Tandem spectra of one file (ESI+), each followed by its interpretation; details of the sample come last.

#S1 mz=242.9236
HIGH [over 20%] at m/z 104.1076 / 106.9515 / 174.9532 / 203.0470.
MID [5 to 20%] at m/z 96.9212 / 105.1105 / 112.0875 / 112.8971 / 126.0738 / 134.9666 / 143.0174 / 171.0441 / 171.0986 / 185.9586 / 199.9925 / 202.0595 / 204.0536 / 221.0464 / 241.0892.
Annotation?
Likely inorganic or metal-containing ion. This scan alone may not settle the call. RT = 0.3 min

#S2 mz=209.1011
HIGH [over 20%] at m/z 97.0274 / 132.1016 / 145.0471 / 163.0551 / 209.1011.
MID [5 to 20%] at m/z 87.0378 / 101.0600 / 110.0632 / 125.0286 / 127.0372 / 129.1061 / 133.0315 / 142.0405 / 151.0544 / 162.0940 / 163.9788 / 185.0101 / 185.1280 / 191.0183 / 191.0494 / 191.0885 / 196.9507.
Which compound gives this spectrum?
Ion formula C8H17O6+; adduct and structure open. This scan alone may not settle the call. Much of the strong signal is not assigned to this ion. RT = 0.6 min

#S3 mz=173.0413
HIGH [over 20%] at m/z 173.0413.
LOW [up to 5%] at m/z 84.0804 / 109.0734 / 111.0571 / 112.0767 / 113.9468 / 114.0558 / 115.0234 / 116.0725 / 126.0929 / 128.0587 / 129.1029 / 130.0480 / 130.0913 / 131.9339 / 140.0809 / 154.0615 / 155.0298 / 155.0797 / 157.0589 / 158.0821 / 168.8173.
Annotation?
Mass differences fit H2O to 155.0298. RT = 0.3 min

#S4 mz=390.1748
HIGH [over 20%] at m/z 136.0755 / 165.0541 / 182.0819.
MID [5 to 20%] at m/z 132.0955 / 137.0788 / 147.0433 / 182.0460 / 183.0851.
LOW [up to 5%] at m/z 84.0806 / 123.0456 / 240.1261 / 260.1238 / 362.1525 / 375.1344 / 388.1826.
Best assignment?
Best ion formula, uncertain: C17H28NO9+. RT = 0.6 min.
Fragment ions: 182.0819 C9H12NO3+; 165.0541 C9H9O3+; 147.0433 C9H7O2+; 136.0755 C8H10NO+; 84.0806 C5H10N+

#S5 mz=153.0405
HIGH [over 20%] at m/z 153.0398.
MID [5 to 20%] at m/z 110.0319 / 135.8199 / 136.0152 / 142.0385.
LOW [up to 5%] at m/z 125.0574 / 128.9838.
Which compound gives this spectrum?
Best ion formula, uncertain: C5H5N4O2+. RT = 0.6 min

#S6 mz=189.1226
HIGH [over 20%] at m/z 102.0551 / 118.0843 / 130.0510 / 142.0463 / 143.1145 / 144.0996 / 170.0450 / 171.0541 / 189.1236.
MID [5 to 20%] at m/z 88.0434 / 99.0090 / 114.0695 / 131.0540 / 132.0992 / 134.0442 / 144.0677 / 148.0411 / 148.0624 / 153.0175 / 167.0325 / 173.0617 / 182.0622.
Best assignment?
Likely formula C8H16N2O3 ([M+H]+, ion C8H17N2O3+). Much of the strong signal is not assigned to this ion. RT = 0.6 min

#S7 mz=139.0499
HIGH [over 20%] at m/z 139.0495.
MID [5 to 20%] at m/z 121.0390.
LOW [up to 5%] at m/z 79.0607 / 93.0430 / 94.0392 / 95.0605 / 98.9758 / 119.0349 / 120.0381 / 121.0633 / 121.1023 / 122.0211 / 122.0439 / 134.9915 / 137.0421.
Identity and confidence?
Likely formula C6H6N2O2 ([M+H]+, ion C6H7N2O2+). This scan alone may not settle the call. RT = 0.4 min.
Fragment ions: 121.0390 C6H5N2O+; 95.0605 C5H7N2+
Candidates for C6H6N2O2 [M+H]+, with the chance of each: Urocanic acid, O=C(O)C=Cc1cnc[nH]1, p=32%; other, p=68%

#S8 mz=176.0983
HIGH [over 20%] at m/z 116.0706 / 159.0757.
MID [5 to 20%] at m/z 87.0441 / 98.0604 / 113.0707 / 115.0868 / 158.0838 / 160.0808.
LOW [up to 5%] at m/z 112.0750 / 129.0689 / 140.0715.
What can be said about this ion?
Small ions: 115.0868 C5H11N2O+. RT = 0.3 min

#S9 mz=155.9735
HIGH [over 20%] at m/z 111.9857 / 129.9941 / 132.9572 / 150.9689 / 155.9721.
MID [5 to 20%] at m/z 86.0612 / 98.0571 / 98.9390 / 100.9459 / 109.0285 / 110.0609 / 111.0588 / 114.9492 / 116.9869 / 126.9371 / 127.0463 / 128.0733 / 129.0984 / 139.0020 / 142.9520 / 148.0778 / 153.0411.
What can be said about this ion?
Likely inorganic or metal-containing ion. RT = 0.7 min

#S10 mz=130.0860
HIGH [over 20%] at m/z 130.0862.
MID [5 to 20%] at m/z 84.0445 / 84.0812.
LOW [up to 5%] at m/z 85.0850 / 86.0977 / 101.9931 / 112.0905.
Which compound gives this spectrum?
[M+H]+ of C6H11NO2; best candidate, uncertain: Pipecolic acid, O=C(O)C1CCCCN1. Likely class: Carboxylic acids and derivatives. RT = 0.4 min.
Fragment ions: 130.0862 C6H12NO2+ precursor; 84.0812 C5H10N+; 84.0445 C4H6NO+
Candidates for C6H11NO2 [M+H]+, with the chance of each: Pipecolic acid, O=C(O)C1CCCCN1, p=69%; other, p=31%

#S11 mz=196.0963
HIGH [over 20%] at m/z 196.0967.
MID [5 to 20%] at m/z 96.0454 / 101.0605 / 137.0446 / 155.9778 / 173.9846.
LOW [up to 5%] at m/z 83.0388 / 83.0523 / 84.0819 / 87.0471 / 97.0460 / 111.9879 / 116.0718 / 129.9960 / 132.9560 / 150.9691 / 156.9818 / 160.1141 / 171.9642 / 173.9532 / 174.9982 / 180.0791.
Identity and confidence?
Best ion formula, uncertain: C10H14NO3+. RT = 0.4 min

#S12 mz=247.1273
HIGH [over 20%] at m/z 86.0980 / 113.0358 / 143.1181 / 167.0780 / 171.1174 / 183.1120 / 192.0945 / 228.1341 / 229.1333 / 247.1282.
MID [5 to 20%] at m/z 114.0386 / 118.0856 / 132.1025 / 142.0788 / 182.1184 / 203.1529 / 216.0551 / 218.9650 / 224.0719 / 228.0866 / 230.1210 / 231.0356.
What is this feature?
Best ion formula, uncertain: C10H19N2O5+. This scan alone may not settle the call. RT = 0.6 min

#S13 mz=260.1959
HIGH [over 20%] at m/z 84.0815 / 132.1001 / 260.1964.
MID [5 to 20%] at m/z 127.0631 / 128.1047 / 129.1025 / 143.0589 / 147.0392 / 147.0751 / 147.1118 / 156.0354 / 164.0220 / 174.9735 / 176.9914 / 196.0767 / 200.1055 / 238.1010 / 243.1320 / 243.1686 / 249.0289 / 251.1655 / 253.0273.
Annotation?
Ion formula C12H26N3O3+; adduct and structure open. This scan alone may not settle the call. RT = 0.5 min

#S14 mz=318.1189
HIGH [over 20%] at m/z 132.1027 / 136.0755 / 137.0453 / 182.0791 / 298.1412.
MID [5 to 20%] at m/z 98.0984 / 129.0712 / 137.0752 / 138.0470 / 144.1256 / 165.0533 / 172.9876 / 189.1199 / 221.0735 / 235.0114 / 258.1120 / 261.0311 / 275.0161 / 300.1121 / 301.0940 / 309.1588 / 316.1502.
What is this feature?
Best ion formula, uncertain: C14H16N5O4+. RT = 0.5 min.
Fragment ions: 301.0940 C14H13N4O4+; 182.0791 C7H10N4O2+•; 165.0533 C7H7N3O2+•; 137.0453 C5H5N4O+; 136.0755 C8H10NO+

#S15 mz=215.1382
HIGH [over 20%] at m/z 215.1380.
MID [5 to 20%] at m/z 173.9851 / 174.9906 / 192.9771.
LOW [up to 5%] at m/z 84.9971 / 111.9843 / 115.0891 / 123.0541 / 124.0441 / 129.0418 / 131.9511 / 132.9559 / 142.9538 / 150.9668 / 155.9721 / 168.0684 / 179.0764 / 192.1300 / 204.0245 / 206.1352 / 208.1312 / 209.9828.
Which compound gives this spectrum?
Best ion formula, uncertain: C10H19N2O3+. This scan alone may not settle the call. RT = 0.5 min

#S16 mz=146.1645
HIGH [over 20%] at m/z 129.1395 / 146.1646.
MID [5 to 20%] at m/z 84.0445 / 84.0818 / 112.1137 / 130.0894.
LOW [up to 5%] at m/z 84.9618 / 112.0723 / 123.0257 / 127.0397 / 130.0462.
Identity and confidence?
[M+H]+ of C7H19N3; best candidate, uncertain: spermidine, NCCCCNCCCN. RT = 0.3 min

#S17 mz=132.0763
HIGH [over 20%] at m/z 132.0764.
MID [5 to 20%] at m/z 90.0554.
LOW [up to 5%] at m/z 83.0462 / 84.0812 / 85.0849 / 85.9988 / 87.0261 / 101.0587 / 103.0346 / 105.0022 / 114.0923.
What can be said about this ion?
Likely Creatine, CN(CC(=O)O)C(=N)N (C4H9N3O2, [M+H]+). Likely class: Carboxylic acids and derivatives. This scan alone may not settle the call. RT = 0.3 min.
Fragment ions: 132.0764 C4H10N3O2+ precursor; 90.0554 C3H8NO2+
Candidates for C4H9N3O2 [M+H]+, with the chance of each: Creatine, CN(CC(=O)O)C(=N)N, p=74%; other, p=26%

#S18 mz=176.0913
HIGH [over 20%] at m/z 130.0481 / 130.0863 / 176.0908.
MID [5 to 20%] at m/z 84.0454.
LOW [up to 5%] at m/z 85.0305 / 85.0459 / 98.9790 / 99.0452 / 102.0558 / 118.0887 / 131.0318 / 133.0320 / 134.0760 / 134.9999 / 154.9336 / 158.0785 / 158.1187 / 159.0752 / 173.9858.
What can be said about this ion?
Ion formula C7H14NO4+; adduct and structure open. This scan alone may not settle the call. RT = 0.5 min

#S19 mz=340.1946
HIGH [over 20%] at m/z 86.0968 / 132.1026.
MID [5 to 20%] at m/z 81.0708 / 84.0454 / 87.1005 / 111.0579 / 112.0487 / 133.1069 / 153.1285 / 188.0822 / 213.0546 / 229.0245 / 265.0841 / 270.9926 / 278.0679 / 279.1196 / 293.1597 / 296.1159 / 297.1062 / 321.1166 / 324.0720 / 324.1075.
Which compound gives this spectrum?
Small ions: 132.1026 C6H14NO2+, 86.0968 C5H12N+. Possible markers: 86.0968 (leucine or isoleucine immonium). RT = 0.6 min

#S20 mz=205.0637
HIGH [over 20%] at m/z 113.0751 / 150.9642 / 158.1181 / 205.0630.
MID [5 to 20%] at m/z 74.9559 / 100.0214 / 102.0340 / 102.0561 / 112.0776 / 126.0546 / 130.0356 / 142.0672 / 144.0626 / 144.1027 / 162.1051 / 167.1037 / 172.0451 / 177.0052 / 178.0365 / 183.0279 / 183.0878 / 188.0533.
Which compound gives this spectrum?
Ion formula C7H13N2O3S+; adduct and structure open. This scan alone may not settle the call. RT = 0.6 min

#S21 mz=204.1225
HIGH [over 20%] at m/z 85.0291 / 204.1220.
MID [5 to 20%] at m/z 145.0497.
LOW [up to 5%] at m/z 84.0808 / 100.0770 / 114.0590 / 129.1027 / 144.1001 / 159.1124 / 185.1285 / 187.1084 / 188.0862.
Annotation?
Ion formula C9H18NO4+; adduct and structure open. This scan alone may not settle the call. RT = 0.4 min.
Fragment ions: 204.1220 C9H18NO4+ precursor; 145.0497 C6H9O4+; 85.0291 C4H5O2+; 84.0808 C5H10N+

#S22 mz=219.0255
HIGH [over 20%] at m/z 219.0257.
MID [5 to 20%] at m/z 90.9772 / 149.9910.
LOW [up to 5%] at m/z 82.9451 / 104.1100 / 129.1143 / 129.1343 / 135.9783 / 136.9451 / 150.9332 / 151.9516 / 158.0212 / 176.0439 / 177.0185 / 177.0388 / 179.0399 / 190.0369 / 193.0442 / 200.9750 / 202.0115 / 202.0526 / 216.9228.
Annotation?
Likely inorganic or metal-containing ion. This scan alone may not settle the call. RT = 0.3 min

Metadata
Source: Mus musculus
MS platform: maXis
Preparation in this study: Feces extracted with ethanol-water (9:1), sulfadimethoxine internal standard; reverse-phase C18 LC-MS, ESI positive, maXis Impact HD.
Sample metadata: material: feces; treatment: normal chow diet; time: 6 months; extract: ethanol-water (9:1); method: reverse phase C18, ESI positive, maXis Impact HD; antibiotics: none; strain: C57Bl/6; genotype: wild type
Data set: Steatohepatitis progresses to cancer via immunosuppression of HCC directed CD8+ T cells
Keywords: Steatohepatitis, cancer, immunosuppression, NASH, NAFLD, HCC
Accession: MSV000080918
